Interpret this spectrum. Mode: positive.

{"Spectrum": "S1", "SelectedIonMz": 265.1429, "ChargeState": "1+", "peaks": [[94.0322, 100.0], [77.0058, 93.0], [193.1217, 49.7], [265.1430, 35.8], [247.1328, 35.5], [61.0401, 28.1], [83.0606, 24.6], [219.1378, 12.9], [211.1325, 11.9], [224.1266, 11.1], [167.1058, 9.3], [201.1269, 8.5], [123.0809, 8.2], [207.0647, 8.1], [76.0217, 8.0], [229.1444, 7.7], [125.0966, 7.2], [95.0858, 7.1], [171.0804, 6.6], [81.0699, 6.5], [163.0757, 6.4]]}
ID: Composition C15H21O4+; not identified further. Much of the strong signal is not assigned to this ion. tR 168 s.

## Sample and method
Sample origin: Rattus norvegicus
Acquired on: Q Exactive
Preparation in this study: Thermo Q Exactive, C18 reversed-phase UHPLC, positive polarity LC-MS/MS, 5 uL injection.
Sample: method: C18 RP-UHPLC, Q Exactive, positive mode; material: urine
MassIVE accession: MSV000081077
